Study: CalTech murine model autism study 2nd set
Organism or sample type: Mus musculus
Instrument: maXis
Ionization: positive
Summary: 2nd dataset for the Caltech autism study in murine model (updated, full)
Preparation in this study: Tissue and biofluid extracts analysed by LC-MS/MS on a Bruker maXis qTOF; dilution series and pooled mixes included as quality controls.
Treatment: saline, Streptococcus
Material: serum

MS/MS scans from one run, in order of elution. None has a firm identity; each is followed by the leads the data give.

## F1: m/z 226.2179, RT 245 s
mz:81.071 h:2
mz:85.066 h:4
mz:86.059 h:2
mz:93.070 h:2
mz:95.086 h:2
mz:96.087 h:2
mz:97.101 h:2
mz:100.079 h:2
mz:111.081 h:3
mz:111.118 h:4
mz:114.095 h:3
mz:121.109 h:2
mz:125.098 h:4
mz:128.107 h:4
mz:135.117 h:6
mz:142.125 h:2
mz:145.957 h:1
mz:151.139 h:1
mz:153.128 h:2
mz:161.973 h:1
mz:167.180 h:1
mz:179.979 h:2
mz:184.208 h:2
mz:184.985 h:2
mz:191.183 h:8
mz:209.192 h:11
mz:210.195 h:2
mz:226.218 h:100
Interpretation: Best ion formula, uncertain: C14H28NO+.

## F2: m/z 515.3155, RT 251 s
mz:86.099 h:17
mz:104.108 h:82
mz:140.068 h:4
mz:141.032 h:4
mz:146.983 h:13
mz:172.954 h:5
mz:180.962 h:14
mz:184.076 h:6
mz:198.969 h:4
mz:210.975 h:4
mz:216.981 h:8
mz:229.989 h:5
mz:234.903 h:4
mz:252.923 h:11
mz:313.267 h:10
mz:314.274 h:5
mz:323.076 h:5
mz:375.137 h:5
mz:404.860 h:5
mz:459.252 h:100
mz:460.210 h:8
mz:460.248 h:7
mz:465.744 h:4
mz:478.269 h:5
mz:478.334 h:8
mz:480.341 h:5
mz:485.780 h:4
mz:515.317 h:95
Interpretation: Neutral losses: C4H8 to 459.252.

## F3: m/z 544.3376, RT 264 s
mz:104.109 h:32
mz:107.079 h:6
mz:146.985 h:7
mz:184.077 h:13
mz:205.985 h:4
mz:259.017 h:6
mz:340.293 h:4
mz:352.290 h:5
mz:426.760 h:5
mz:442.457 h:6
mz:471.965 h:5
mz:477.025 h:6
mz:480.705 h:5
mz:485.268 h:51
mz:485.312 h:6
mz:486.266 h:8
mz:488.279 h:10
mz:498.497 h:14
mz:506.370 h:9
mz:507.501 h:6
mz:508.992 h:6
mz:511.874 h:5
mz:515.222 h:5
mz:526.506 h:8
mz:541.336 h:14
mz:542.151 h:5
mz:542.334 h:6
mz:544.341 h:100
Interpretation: Likely the lipid LPC 18:1 (C26H52NO7P, [M+Na]+).

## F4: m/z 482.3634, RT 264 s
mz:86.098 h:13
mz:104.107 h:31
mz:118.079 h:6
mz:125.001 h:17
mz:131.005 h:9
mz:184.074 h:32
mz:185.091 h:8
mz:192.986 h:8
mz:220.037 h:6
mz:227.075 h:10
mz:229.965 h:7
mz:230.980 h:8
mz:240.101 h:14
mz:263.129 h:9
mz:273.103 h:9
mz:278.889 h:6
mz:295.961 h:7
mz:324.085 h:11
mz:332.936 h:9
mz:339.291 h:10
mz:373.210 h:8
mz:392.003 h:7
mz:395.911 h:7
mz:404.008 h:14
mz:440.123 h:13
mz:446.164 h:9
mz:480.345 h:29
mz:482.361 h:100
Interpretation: Candidate ion formulas, none certain: C24H53NO6P+, score 0.11.

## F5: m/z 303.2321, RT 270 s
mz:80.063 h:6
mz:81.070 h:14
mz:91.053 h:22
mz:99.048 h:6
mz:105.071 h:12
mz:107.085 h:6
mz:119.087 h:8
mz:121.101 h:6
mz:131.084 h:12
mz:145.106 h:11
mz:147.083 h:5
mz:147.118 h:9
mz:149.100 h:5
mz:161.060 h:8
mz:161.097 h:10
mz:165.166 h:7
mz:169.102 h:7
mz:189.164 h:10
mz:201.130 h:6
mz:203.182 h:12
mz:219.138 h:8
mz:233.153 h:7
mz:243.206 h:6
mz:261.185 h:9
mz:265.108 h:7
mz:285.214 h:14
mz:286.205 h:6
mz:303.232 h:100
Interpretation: The ion is C20H31O2+.

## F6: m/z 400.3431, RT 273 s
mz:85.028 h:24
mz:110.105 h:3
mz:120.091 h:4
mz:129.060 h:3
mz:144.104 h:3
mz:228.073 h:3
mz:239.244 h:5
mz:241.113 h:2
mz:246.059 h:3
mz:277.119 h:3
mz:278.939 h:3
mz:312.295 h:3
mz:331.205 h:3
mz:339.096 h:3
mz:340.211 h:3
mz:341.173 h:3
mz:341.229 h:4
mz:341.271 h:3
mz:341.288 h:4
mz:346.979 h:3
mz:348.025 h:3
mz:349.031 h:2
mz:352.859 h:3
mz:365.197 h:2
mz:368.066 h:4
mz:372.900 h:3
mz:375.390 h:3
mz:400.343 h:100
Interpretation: The ion is C23H46NO4+.

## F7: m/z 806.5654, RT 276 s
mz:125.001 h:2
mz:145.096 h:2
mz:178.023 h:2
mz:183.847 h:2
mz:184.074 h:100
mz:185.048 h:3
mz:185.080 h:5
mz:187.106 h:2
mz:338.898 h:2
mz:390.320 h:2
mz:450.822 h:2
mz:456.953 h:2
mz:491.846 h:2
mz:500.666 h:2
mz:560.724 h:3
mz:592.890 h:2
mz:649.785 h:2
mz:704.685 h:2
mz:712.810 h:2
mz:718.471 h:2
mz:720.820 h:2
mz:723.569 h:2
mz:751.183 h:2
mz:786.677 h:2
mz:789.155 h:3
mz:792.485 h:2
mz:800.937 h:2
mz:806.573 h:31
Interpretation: Ion C46H81NO8P+, likely [M+H]+ of C46H80NO8P; structure open. Likely class: Glycerophospholipids. Estimated probability 0.75.
Peak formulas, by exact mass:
  806.573 C46H81NO8P+ precursor
  184.074 C5H15NO4P+

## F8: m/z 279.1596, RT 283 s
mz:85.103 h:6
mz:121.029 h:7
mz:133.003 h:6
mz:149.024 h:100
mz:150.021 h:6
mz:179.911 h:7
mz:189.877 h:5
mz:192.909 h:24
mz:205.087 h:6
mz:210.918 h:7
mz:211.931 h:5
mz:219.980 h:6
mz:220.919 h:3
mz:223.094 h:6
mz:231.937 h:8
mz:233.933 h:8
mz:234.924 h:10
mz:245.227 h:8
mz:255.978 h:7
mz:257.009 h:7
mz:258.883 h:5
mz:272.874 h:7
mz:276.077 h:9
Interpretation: Ion C16H23O4+, likely [M+H]+ of C16H22O4; structure open. Likely class: Benzene and substituted derivatives. Estimated probability 0.79.
Peak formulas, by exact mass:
  205.087 C12H13O3+ loss of C4H10O
  149.024 C8H5O3+
  121.029 C7H5O2+
Ranked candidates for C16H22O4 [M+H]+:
  Dibutyl phthalate, CCCCOC(=O)c1ccccc1C(=O)OCCCC: 0.11
  Diisobutyl phthalate, CC(C)COC(=O)c1ccccc1C(=O)OCC(C)C: 0.03
  1-O-ethyl 2-O-(2-ethylbutyl) benzene-1,2-dicarboxylate, CCOC(=O)c1ccccc1C(=O)OCC(CC)CC (in silico): 0.03
  none of these: 0.83

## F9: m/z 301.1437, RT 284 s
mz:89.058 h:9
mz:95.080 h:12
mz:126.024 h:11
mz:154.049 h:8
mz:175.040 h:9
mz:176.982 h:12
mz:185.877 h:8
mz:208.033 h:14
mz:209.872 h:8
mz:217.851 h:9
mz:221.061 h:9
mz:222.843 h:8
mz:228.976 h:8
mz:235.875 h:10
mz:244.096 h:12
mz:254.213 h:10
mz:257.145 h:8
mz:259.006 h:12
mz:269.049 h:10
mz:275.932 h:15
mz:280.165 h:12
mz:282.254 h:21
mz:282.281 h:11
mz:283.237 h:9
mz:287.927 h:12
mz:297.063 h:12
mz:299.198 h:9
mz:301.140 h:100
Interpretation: Best ion formula, uncertain: C16H22NaO4+. A better scan would help confirm this. Much of the strong signal is not assigned to this ion.

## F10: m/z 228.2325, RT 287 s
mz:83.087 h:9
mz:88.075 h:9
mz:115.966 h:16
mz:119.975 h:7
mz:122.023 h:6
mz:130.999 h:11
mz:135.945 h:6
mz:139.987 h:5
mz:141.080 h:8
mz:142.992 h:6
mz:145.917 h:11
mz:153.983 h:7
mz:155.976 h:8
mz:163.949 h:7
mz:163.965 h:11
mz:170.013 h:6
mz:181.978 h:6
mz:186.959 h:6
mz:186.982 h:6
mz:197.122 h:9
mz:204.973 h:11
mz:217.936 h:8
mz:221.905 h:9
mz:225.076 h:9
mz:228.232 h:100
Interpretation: Best ion formula, uncertain: C14H30NO+.

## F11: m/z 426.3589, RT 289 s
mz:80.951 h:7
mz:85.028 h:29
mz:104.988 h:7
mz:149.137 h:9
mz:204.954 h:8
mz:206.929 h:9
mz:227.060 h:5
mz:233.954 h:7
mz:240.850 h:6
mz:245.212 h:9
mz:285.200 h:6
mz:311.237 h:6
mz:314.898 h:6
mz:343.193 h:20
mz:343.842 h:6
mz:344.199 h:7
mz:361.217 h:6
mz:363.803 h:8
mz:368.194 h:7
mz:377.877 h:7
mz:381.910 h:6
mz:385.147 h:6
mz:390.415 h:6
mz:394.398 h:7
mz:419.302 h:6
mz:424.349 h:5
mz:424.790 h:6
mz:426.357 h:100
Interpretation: Best ion formula, uncertain: C25H48NO4+.

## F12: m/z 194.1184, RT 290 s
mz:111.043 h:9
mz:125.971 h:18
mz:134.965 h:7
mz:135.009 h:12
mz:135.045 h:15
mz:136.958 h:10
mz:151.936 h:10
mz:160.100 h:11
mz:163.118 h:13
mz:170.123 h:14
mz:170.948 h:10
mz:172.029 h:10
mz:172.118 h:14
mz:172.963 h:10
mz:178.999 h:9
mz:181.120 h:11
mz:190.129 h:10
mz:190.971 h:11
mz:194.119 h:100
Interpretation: Best ion formula, uncertain: C11H16NO2+. A better scan would help confirm this.

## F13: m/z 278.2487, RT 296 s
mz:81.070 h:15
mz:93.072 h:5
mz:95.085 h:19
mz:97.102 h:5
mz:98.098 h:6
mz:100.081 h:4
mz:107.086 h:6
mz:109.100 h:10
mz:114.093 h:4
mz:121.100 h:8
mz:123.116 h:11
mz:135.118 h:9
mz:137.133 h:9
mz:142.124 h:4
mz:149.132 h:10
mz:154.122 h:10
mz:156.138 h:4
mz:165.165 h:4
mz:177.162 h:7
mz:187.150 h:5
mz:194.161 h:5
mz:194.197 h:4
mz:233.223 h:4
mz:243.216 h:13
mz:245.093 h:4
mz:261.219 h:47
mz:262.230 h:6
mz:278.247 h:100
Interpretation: Best ion formula, uncertain: C18H32NO+.

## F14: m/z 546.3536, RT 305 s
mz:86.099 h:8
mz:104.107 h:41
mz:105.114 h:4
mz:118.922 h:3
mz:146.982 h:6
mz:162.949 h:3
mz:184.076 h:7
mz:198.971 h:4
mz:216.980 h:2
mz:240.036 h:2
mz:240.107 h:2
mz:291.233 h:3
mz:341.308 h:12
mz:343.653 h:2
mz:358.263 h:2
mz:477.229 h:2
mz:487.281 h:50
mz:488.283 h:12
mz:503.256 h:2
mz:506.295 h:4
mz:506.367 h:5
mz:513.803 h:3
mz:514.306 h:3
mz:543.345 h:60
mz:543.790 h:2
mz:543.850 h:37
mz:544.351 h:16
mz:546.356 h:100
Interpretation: The ion is C26H54NNaO7P+.

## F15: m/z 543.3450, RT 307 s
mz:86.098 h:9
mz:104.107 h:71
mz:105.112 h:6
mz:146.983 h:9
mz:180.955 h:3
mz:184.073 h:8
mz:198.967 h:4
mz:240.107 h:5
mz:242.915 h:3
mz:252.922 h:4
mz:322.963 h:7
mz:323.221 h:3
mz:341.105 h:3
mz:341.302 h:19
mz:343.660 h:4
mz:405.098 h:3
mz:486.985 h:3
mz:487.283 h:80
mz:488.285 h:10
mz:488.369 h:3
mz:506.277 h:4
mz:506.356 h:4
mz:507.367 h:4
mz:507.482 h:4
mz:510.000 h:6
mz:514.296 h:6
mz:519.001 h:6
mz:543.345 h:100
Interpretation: Neutral losses: C4H8 to 487.283.

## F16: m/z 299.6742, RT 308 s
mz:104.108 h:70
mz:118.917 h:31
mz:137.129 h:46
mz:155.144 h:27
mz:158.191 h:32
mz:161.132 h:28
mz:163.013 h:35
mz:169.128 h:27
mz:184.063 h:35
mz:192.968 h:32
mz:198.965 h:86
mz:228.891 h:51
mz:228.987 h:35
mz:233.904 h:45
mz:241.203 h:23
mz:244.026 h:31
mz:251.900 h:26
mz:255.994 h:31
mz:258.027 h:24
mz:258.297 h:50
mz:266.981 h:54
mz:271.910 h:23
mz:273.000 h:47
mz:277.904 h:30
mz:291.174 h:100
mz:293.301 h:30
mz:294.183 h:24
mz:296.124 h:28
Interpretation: No annotation.

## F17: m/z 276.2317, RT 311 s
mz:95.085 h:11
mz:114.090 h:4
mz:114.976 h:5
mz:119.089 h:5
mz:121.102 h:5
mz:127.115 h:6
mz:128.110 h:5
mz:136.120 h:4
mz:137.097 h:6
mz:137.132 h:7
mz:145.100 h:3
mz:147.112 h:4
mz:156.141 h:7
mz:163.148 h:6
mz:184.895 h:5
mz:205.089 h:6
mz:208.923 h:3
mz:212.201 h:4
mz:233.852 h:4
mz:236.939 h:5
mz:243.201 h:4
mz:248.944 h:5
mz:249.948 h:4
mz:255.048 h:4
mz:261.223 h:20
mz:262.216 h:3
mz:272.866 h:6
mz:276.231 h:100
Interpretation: Best ion formula, uncertain: C16H31NNaO+. This ion alone may not settle the call.

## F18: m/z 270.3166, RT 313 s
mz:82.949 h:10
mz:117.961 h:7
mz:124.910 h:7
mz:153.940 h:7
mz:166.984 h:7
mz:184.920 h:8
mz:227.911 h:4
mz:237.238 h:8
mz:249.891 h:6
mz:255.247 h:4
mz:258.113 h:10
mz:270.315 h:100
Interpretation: Best ion formula, uncertain: C18H40N+.

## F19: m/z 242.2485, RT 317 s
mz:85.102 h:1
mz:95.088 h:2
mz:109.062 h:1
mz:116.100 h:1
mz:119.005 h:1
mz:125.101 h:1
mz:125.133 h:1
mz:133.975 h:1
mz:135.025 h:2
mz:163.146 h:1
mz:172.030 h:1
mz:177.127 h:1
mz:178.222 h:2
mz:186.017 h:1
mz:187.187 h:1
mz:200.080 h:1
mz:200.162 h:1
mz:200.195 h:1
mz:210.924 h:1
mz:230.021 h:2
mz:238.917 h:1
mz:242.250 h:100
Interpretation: Best ion formula, uncertain: C15H32NO+. A better scan would help confirm this.
